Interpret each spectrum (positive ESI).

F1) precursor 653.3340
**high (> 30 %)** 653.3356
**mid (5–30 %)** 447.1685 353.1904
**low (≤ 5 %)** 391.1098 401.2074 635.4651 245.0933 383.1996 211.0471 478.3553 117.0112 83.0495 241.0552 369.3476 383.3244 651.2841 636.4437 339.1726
Best ion formula, uncertain: C34H55O8P2+. Estimated probability 0.57. Elutes at 263 s.
Peak formulas, by exact mass: m/z 83.0495 C5H7O+ | m/z 245.0933 C11H18O4P+ | m/z 353.1904 C26H25O+ | m/z 383.1996 C20H32O5P+ | m/z 391.1098 C16H25O7P2+ | m/z 447.1685 C20H33O7P2+ | m/z 653.3356 C34H55O8P2+ precursor

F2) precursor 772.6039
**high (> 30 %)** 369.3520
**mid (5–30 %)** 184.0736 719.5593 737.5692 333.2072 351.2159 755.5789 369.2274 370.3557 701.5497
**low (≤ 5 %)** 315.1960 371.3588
Neutral losses: H2O + NH3 to 737.5692. No formula scored well. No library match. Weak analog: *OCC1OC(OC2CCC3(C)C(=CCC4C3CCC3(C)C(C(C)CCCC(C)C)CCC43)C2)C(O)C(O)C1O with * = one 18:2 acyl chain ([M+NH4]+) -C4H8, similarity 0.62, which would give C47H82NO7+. Elutes at 386 s.

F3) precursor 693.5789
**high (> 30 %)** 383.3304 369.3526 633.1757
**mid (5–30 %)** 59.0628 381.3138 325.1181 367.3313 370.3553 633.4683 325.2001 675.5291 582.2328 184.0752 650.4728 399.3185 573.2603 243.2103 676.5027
Best ion formula, uncertain: C46H77O4+. Elutes at 363 s.

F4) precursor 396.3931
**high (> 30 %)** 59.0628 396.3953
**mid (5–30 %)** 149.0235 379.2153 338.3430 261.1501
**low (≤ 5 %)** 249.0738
Best ion formula, uncertain: C24H50N3O+. Another ion of the same compound would help confirm this. Much of the strong signal is not assigned to this ion. Elutes at 275 s.

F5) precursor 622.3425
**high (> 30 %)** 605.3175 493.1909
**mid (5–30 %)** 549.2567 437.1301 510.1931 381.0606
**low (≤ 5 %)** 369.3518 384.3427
Tentatively Bis (2,4-di-tert-butylphenyl) pentaerythritol diphosphite, CC(C)(C)c1ccc(OP2OCC3(CO2)COP(Oc2ccc(C(C)(C)C)cc2C(C)(C)C)OC3)c(C(C)(C)C)c1 (C33H50O6P2, [M+NH4]+). Estimated probability 0.70. Elutes at 311 s.
Peak formulas, by exact mass: m/z 369.3518 C27H45+ | m/z 437.1301 C21H27O6P2+ (loss of C12H27N) | m/z 493.1909 C25H35O6P2+ (loss of C8H19N) | m/z 549.2567 C29H43O6P2+ (loss of C4H11N) | m/z 605.3175 C33H51O6P2+ (loss of NH3)
Ranked candidates for C33H50O6P2 [M+NH4]+: Bis (2,4-di-tert-butylphenyl) pentaerythritol diphosphite, CC(C)(C)c1ccc(OP2OCC3(CO2)COP(Oc2ccc(C(C)(C)C)cc2C(C)(C)C)OC3)c(C(C)(C)C)c1: 0.70 | something else: 0.30

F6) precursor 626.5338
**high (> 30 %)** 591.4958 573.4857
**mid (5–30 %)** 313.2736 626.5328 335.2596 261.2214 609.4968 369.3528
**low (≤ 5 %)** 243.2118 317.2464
The ion is C37H72NO6+. Estimated probability 0.96. Elutes at 362 s.
Peak formulas, by exact mass: m/z 243.2118 C18H27+ | m/z 261.2214 C18H29O+ | m/z 313.2736 C19H37O3+ | m/z 317.2464 C21H33O2+ | m/z 335.2596 C21H35O3+ | m/z 573.4857 C37H65O4+ (loss of 2 H2O + NH3) | m/z 626.5328 C37H72NO6+ precursor

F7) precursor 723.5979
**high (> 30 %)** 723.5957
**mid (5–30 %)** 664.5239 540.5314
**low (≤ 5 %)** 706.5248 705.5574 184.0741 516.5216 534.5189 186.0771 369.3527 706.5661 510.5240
Best ion formula, uncertain: C45H79N4OS+. A better scan would help confirm this. Estimated probability 0.80. Elutes at 373 s.
Peak formulas, by exact mass: m/z 184.0741 C10H8N4+• | m/z 369.3527 C27H45+ | m/z 540.5314 C33H70N3S+ (loss of C12H9NO) | m/z 664.5239 C42H70N3OS+ (loss of C3H9N) | m/z 723.5957 C45H79N4OS+ precursor

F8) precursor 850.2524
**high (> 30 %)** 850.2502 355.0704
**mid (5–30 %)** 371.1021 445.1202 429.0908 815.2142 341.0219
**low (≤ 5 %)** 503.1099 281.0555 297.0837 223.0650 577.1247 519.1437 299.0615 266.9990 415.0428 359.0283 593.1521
Likely siloxane background ion. Estimated probability 0.95. Elutes at 375 s.

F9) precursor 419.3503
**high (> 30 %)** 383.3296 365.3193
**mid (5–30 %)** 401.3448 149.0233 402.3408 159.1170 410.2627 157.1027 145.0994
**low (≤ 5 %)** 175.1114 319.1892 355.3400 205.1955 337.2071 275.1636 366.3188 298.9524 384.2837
Neutral losses: 2 H2O to 383.3296, 3 H2O to 365.3193. Candidate ion formulas, none certain: C27H47O3+ 0.59. If C27H47O3+: fragment formulas: 383.3296 C27H43O+, 365.3193 C27H41+, 205.1955 C15H25+, 175.1114 C12H15O+, 159.1170 C12H15+. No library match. Elutes at 245 s.

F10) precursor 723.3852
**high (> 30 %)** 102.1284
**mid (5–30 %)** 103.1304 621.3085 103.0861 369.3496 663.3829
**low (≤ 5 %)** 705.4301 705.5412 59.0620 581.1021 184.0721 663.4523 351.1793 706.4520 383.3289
Fragments with one fitting formula: 103.0861 C4H11N2O+, 102.1284 C6H16N+. No formula scored well. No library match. Elutes at 295 s.

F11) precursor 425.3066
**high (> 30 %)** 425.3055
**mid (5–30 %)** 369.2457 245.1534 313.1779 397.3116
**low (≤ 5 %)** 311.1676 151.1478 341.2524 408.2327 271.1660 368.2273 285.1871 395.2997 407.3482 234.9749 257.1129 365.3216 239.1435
Best ion formula, uncertain: C28H41O3+. A better scan would help confirm this. Elutes at 258 s.

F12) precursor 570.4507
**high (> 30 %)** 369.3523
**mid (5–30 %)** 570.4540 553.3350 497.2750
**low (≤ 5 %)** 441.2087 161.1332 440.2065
Best ion formula, uncertain: C36H60NO4+. Class: Steroids and steroid derivatives. Estimated probability 0.77. Elutes at 340 s.
Peak formulas, by exact mass: m/z 369.3523 C27H45+ | m/z 570.4540 C36H60NO4+ precursor

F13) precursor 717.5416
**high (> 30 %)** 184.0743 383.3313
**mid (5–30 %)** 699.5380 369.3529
Candidate ion formulas, none certain: C39H77N2O7S+ 0.09. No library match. Elutes at 365 s.

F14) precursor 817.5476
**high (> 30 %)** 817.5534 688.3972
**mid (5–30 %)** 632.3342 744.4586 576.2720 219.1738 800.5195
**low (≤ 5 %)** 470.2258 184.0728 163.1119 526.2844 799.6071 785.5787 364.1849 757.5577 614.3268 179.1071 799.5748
Best ion formula, uncertain: C48H73N4O7+. A better scan would help confirm this. Estimated probability 0.71. Elutes at 309 s.
Peak formulas, by exact mass: m/z 163.1119 C11H15O+ | m/z 184.0728 C7H10N3O3+ | m/z 219.1738 C15H23O+ | m/z 576.2720 C32H38N3O7+ | m/z 632.3342 C36H46N3O7+ (loss of C12H27N) | m/z 688.3972 C40H54N3O7+ (loss of C8H19N) | m/z 744.4586 C44H62N3O7+ (loss of C4H11N) | m/z 800.5195 C48H70N3O7+ (loss of NH3) | m/z 817.5534 C48H73N4O7+ precursor

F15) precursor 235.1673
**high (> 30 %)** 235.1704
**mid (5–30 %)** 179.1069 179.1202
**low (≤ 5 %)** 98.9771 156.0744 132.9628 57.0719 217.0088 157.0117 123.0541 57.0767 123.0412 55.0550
Best ion formula, uncertain: C15H23O2+. The call may need more than this one scan. Elutes at 213 s.

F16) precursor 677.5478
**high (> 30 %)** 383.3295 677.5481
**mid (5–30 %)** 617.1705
Candidate ion formulas, none certain: C45H73O4+ 0.27. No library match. Elutes at 400 s.

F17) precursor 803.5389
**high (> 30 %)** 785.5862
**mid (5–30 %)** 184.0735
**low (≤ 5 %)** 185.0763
Best ion formula, uncertain: C46H77NO8P+. The selected precursor is its M+1 isotope peak. Elutes at 309 s.

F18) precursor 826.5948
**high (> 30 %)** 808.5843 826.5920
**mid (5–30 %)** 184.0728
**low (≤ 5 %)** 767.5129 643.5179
C46H85NO9P+; most likely C46H84NO9P as [M+H]+. No structure assigned. Estimated probability 0.75. Elutes at 310 s.
Peak formulas, by exact mass: m/z 184.0728 C5H15NO4P+ | m/z 808.5843 C46H83NO8P+ (loss of H2O) | m/z 826.5920 C46H85NO9P+ precursor

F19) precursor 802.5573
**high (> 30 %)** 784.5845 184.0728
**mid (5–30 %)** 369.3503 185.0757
Best ion formula, uncertain: C43H81NO10P+. Elutes at 325 s.

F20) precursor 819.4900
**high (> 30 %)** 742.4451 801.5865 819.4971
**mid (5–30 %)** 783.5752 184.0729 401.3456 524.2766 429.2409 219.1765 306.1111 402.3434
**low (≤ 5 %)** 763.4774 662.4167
Best ion formula, uncertain: C44H77KO9P+. Another ion of the same compound would help confirm this. Elutes at 223 s.

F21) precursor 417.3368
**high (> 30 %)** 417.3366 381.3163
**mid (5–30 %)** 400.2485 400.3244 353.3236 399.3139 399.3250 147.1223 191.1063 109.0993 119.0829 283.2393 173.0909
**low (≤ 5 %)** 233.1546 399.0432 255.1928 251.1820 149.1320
C27H45O3+; most likely C27H44O3 as [M+H]+. No structure assigned. Elutes at 193 s.

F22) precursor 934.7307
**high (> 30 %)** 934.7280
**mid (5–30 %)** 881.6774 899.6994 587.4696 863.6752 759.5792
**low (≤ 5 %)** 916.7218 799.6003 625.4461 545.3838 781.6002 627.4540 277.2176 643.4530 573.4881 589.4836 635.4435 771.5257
Neutral losses: H2O to 916.7218, H2O + NH3 to 899.6994. No formula scored well. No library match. Elutes at 368 s.

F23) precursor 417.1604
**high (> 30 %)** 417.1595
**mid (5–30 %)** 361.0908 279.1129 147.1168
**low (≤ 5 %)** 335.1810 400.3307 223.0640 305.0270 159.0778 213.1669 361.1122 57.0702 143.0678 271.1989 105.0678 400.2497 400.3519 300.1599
Fragments with one fitting formula: 147.1168 C11H15+, 57.0702 C4H9+. No formula scored well. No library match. Elutes at 326 s.

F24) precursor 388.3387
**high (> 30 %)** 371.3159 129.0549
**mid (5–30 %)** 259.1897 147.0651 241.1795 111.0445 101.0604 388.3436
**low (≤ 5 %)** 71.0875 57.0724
Best ion formula, uncertain: C22H46NO4+. Estimated probability 0.79. Elutes at 252 s.
Peak formulas, by exact mass: m/z 101.0604 C5H9O2+ | m/z 111.0445 C6H7O2+ | m/z 129.0549 C6H9O3+ | m/z 147.0651 C6H11O4+ | m/z 259.1897 C14H27O4+ (loss of C8H19N) | m/z 371.3159 C22H43O4+ (loss of NH3) | m/z 388.3436 C22H46NO4+ precursor
Ranked candidates for C22H42O4 [M+NH4]+: Di(2-ethylhexyl) adipate, CCCCC(CC)COC(=O)CCCCC(=O)OCC(CC)CCCC: 0.20 | Dioctyl adipate, CCCCCCCCOC(=O)CCCCC(=O)OCCCCCCCC: 0.08 | something else: 0.72

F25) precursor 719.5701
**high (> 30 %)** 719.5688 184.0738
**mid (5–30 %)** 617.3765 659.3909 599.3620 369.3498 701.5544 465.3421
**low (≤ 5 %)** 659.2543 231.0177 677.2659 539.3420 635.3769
Best ion formula, uncertain: C39H80N2O7P+. A better scan would help confirm this. Elutes at 290 s.

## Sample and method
Species: Rattus norvegicus
Feeding state: Fast
Time: 52 weeks of diet
Material: plasma
Treatment: caloric restriction 40%
Genotype: low capacity runner
Method: reversed phase LC-QTOF
Project: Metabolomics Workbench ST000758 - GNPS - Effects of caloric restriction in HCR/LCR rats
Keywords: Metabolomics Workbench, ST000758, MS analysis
